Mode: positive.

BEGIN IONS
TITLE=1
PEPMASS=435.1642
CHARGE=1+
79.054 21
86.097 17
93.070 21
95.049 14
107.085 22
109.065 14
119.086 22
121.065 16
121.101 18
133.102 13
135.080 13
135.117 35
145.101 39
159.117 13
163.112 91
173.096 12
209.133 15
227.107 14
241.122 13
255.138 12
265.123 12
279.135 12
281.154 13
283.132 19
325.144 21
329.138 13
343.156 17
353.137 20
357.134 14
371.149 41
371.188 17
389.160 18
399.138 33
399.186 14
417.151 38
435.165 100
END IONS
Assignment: Precursor loses CH2O2 to 389.160, CH2O2 + H2O to 371.149. Low-mass fragments fit 163.112 C11H15O+, 159.117 C12H15+, 135.117 C10H15+, 135.080 C9H11O+, 121.065 C8H9O+, 119.086 C9H11+, 109.065 C7H9O+, 107.085 C8H11+, 95.049 C6H7O+, 93.070 C7H9+, 86.097 C5H12N+, 79.054 C6H7+. Often a marker: 86.097 (leucine or isoleucine immonium); isomers are possible. RT = 308 s

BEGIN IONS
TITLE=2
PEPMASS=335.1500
93.070 24 C7H9+
105.070 24 C8H9+
109.065 17 C7H9O+
119.086 26 C9H11+
143.086 20 C11H11+
145.101 27
157.102 24 C12H13+
159.081 17 C11H11O+
159.117 27 C12H15+
161.096 22 C11H13O+
171.117 33 C13H15+
173.096 21 C12H13O+
183.117 25 C14H15+
185.133 18 C14H17+
187.112 35 C13H15O+
189.091 22 C12H13O2+
197.133 19 C15H17+
199.112 19 C14H15O+
201.127 21 C14H17O+
211.112 19 C15H15O+
215.107 30 C14H15O2+
215.144 19 C15H19O+
225.127 26 C16H17O+
229.122 38 C15H17O2+
243.138 44 C16H19O2+
253.123 23 C17H17O2+
257.117 20 C16H17O3+
271.133 53 C17H19O3+
271.169 22
275.129 19 C16H19O4+
289.144 53 C17H21O4+
299.128 38 C18H19O4+
299.163 19
317.139 56 C18H21O5+
317.176 24
335.149 100 C18H23O6+ (precursor)
END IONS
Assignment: Ion C18H23O6+, likely [M+H]+ of C18H22O6; structure open. RT = 309 s

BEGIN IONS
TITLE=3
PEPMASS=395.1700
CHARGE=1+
83.049 28 C5H7O+
107.085 30 C8H11+
135.081 31 C9H11O+
157.101 28 C12H13+
173.097 33
187.112 30 C13H15O+
199.112 35 C14H15O+
211.112 28 C15H15O+
215.107 33 C14H15O2+
225.128 34 C16H17O+
229.123 35 C15H17O2+
241.123 32 C16H17O2+
243.100 31
243.138 49 C16H19O2+
257.117 34 C16H17O3+
267.139 39 C18H19O2+
269.153 30 C18H21O2+
271.133 45 C17H19O3+
285.113 30 C17H17O4+
285.148 67 C18H21O3+
295.132 30
299.128 31 C18H19O4+
303.123 39 C17H19O5+
303.158 37 C18H23O4+
313.106 29 C18H17O5+
313.142 76
317.139 32 C18H21O5+
331.117 48 C18H19O6+
331.154 77 C19H23O5+
341.139 48 C20H21O5+
349.125 36
349.165 38 C19H25O6+
359.150 72 C20H23O6+
377.123 43
377.163 92
395.171 100 C20H27O8+ (precursor)
END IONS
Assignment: Ion C20H27O8+, likely [M+H]+ of C20H26O8; structure open. Likely class: Prenol lipids. RT = 299 s

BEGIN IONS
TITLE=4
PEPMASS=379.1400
107.086 29 C8H11+
109.065 29 C7H9O+
157.101 27 C12H13+
159.117 20 C12H15+
171.116 21 C13H15+
183.117 22 C14H15+
185.096 23 C13H13O+
187.112 22 C13H15O+
197.132 22 C15H17+
199.111 30 C14H15O+
213.127 21 C15H17O+
227.107 33 C15H15O2+
229.123 23 C15H17O2+
231.076 29
241.123 38 C16H17O2+
245.117 19 C15H17O3+
255.138 25 C17H19O2+
259.134 21 C16H19O3+
269.118 35 C17H17O3+
269.153 36
271.132 19 C17H19O3+
273.115 20
287.128 40 C17H19O4+
287.164 23
297.113 23 C18H17O4+
297.148 39
315.122 42 C18H19O5+
315.159 52
325.143 20
333.133 42 C18H21O6+
333.171 27
343.118 28 C19H19O6+
343.155 51
361.129 52 C19H21O7+
361.166 53
379.137 100 C19H23O8+ (precursor)
END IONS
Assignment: Composition C19H23O8+; not identified further. RT = 298 s

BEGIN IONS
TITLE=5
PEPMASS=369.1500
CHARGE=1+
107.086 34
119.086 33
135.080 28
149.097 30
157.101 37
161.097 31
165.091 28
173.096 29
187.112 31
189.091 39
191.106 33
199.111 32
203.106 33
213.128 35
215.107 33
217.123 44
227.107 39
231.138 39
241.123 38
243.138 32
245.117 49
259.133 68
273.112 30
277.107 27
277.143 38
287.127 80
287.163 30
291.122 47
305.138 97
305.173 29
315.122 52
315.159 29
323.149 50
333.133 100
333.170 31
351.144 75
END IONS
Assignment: Low-mass fragments fit 165.091 C10H13O2+, 157.101 C12H13+, 149.097 C10H13O+, 135.080 C9H11O+, 119.086 C9H11+, 107.086 C8H11+. RT = 302 s

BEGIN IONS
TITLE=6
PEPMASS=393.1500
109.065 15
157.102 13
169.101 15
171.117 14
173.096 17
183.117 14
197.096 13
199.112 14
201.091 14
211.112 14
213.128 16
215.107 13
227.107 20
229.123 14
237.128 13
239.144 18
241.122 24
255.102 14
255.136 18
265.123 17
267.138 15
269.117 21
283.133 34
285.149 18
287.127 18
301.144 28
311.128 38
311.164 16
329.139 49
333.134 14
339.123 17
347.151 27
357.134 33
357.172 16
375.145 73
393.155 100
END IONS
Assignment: Likely calcium adduct ion: CaC15H31NO6S+. RT = 288 s

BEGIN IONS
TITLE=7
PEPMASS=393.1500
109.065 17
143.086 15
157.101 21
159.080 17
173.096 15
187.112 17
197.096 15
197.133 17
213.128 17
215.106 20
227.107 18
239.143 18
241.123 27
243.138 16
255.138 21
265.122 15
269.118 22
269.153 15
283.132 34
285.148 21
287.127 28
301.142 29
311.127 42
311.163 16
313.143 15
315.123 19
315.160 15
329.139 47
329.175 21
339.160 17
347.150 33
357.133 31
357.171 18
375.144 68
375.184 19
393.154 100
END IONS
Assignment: Likely calcium adduct ion: CaC15H31NO6S+. RT = 300 s

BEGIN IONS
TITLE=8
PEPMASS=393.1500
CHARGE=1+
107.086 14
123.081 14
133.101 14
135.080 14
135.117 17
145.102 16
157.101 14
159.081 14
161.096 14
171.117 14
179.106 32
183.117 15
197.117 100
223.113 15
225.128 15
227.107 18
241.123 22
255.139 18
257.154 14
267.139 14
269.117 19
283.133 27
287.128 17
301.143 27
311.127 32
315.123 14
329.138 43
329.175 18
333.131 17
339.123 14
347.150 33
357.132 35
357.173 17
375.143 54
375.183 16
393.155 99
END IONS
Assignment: Likely calcium adduct ion: CaC15H31NO6S+. RT = 294 s

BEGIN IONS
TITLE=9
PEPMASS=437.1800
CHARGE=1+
105.070 41 C8H9+
107.086 40 C8H11+
109.065 58 C7H9O+
145.101 40
161.097 40 C11H13O+
171.117 42 C13H15+
173.096 51 C12H13O+
175.075 48 C11H11O2+
189.091 41 C12H13O2+
213.128 41 C15H17O+
215.107 40 C14H15O2+
239.143 42 C17H19O+
241.123 41 C16H17O2+
255.138 44 C17H19O2+
257.117 40 C16H17O3+
267.102 49
267.137 44 C18H19O2+
271.132 44 C17H19O3+
281.116 41
295.132 44
299.127 47 C18H19O4+
309.149 54 C20H21O3+
327.123 55 C19H19O5+
327.159 51 C20H23O4+
337.143 53 C21H21O4+
341.138 48 C20H21O5+
355.155 87 C21H23O5+
373.124 74
373.168 77
383.149 41 C22H23O6+
391.139 55 C20H23O8+
391.177 40
401.121 47
401.164 79
419.132 94
419.181 100
END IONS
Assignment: Ion C22H29O9+, likely [M+H]+ of C22H28O9; structure open. A better scan would help confirm this. RT = 291 s

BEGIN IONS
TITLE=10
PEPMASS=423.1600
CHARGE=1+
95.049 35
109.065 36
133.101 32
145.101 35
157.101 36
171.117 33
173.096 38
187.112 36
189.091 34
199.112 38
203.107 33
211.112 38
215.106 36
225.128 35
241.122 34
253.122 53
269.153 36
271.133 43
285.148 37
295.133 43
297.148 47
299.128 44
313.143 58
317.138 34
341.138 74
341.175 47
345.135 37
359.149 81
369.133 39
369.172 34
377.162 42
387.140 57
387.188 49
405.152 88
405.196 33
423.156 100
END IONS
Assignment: Reads as metal adduct ion. RT = 310 s

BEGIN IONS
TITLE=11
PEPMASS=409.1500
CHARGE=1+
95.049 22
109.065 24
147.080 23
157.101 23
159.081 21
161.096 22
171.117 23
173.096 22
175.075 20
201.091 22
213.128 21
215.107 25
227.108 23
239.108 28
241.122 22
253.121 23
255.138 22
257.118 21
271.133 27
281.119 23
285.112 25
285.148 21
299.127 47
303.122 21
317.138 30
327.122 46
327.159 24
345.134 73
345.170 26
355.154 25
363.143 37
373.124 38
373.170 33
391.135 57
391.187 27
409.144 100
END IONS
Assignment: Precursor loses CH2O2 + H2O to 345.134. Low-mass fragments fit 171.117 C13H15+, 157.101 C12H13+, 109.065 C7H9O+, 95.049 C6H7O+. RT = 288 s

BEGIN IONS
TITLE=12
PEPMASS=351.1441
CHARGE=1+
131.086 17 C10H11+
145.101 20
147.080 17 C10H11O+
157.102 20 C12H13+
159.080 16 C11H11O+
171.117 21 C13H15+
173.096 22 C12H13O+
185.096 19 C13H13O+
185.132 18 C14H17+
187.112 18 C13H15O+
197.133 16 C15H17+
199.112 21 C14H15O+
201.128 17 C14H17O+
203.107 23 C13H15O2+
213.128 30 C15H17O+
217.123 21 C14H17O2+
227.107 26 C15H15O2+
229.122 18 C15H17O2+
231.102 19 C14H15O3+
231.137 16 C15H19O2+
241.122 32 C16H17O2+
243.138 22 C16H19O2+
245.117 27 C15H17O3+
259.133 39 C16H19O3+
269.117 30 C17H17O3+
269.150 17
273.112 19 C16H17O4+
287.128 59 C17H19O4+
287.164 32
291.124 16
305.139 44 C17H21O5+
315.122 41 C18H19O5+
315.159 35
333.135 58
333.173 23
351.145 100 C18H23O7+ (precursor)
END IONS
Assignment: Ion C18H23O7+, likely [M+H]+ of C18H22O7; structure open. RT = 291 s

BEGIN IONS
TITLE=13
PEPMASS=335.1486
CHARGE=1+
105.070 17 C8H9+
119.086 18 C9H11+
131.085 16 C10H11+
145.101 17
157.102 21 C12H13+
159.117 22 C12H15+
161.096 15 C11H13O+
164.071 38
171.117 21 C13H15+
173.096 23 C12H13O+
182.081 33
183.117 23 C14H15+
185.132 19 C14H17+
187.112 23 C13H15O+
197.132 19 C15H17+
199.112 19 C14H15O+
201.091 16 C13H13O2+
201.128 23 C14H17O+
211.112 17 C15H15O+
215.107 19 C14H15O2+
225.128 24 C16H17O+
229.122 36 C15H17O2+
243.102 20 C15H15O3+
243.138 36 C16H19O2+
257.115 20
271.097 15 C16H15O4+
271.133 51 C17H19O3+
275.129 22 C16H19O4+
289.108 16
289.144 45 C17H21O4+
299.128 27 C18H19O4+
299.164 17
317.104 19
317.139 63 C18H21O5+
317.177 22
335.151 100 C18H23O6+ (precursor)
END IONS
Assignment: Ion C18H23O6+, likely [M+H]+ of C18H22O6; structure open. RT = 296 s

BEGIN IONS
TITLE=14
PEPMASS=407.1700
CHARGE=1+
107.086 17 C8H11+
109.065 20 C7H9O+
119.085 22 C9H11+
133.102 17
159.081 17 C11H11O+
159.117 18 C12H15+
161.097 18 C11H13O+
171.117 18 C13H15+
199.111 18 C14H15O+
209.132 17 C16H17+
227.107 23 C15H15O2+
229.123 21 C15H17O2+
237.128 17 C17H17O+
253.123 17 C17H17O2+
255.103 19
255.138 24 C17H19O2+
257.117 18 C16H17O3+
269.117 27 C17H17O3+
283.133 29 C18H19O3+
297.112 19 C18H17O4+
297.149 41 C19H21O3+
299.164 17 C19H23O3+
301.143 24 C18H21O4+
315.160 26 C19H23O4+
325.107 17 C19H17O5+
325.143 47 C20H21O4+
343.118 27 C19H19O6+
343.155 51 C20H23O5+
347.153 17
353.138 18 C21H21O5+
361.126 29
361.169 30
371.150 39
389.122 23
389.162 68
407.172 100 C21H27O8+ (precursor)
END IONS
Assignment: Ion C21H27O8+, likely [M+H]+ of C21H26O8; structure open. RT = 292 s

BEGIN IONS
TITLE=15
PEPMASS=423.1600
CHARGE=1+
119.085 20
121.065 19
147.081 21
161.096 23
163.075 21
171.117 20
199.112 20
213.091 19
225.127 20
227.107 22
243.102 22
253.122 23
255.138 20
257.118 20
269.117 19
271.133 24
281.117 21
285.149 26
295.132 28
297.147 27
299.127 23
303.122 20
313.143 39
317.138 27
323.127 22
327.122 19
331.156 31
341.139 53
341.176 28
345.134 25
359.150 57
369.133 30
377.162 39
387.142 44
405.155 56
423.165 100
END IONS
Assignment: Likely calcium adduct ion: CaC16H33NO7S+. A better scan would help confirm this. RT = 297 s

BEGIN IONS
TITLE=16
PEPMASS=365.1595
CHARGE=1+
107.086 23 C8H11+
119.086 22 C9H11+
145.101 30
157.101 32 C12H13+
159.117 21 C12H15+
171.117 22 C13H15+
173.096 26 C12H13O+
177.092 21 C11H13O2+
183.116 28 C14H15+
185.132 23 C14H17+
187.112 23 C13H15O+
189.091 24 C12H13O2+
199.112 28 C14H15O+
213.127 33 C15H17O+
227.107 23 C15H15O2+
227.143 25 C16H19O+
229.123 27 C15H17O2+
231.139 24 C15H19O2+
241.122 36 C16H17O2+
255.138 45 C17H19O2+
257.153 27 C17H21O2+
259.132 32 C16H19O3+
273.112 21 C16H17O4+
273.149 39 C17H21O3+
283.132 58 C18H19O3+
287.128 29 C17H19O4+
301.108 22 C17H17O5+
301.143 79 C18H21O4+
305.139 21 C17H21O5+
319.154 49 C18H23O5+
329.138 63 C19H21O5+
329.176 28
347.113 21
347.150 81
347.187 26
365.160 100 C19H25O7+ (precursor)
END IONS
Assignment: Ion C19H25O7+, likely [M+H]+ of C19H24O7; structure open. RT = 310 s

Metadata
Source given for the study: environmental samples
Instrument: Q Exactive
Study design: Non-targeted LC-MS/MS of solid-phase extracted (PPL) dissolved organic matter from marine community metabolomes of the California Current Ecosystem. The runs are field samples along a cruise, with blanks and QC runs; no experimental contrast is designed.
Material: seawater dissolved organic matter
Latitude and longitude as deposited: 34.85 N, 121.58 W
Method: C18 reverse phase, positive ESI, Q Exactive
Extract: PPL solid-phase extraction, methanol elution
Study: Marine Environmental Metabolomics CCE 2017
